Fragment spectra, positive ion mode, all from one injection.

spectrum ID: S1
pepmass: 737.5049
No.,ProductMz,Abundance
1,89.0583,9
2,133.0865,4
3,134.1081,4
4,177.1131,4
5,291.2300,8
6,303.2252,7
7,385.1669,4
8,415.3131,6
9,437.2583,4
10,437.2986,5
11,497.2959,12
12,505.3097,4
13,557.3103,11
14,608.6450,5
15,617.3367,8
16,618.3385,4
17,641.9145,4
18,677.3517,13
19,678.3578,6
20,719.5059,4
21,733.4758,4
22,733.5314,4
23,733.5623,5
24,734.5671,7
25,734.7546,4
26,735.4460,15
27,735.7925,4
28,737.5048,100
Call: Ion formula probably C36H74NaO13+. This ion alone may not settle the call. Eluted at 6.5 min.

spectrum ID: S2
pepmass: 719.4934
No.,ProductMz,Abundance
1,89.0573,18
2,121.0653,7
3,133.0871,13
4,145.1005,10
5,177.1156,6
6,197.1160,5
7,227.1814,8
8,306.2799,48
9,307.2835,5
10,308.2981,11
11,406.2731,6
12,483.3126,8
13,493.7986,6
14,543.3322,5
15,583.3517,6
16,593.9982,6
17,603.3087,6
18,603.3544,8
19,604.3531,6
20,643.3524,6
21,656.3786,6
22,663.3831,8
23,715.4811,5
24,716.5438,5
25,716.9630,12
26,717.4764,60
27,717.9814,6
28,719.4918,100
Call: Low-mass fragments fit 145.1005 C11H13+, 121.0653 C8H9O+. Eluted at 6.5 min.

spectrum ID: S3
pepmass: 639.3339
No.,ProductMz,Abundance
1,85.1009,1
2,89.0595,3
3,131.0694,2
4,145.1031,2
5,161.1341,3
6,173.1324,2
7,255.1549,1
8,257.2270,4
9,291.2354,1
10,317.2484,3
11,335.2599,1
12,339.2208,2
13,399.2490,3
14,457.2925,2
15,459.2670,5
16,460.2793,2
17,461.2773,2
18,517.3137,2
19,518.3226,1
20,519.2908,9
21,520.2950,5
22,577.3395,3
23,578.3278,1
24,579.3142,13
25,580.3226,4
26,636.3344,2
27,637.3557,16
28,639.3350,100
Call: Ion formula probably C31H52NaO12+. A better scan would help confirm this. Eluted at 6.5 min.
Peaks:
- 85.1009 = C6H13+
- 89.0595 = C4H9O2+
- 131.0694 = C6H11O3+
- 173.1324 = C13H17+
- 255.1549 = C12H24NaO4+
- 257.2270 = C19H29+
- 317.2484 = C21H33O2+
- 399.2490 = C23H36NaO4+
- 460.2793 = C25H41NaO6+•
- 519.2908 = C27H44NaO8+
- 639.3350 = precursor

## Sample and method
Source: Homo sapiens
MS platform: maXis impact HD
Sample: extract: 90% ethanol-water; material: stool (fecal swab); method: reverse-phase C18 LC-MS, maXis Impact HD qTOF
Data set: American Gut Phase 1 - Metabolomics
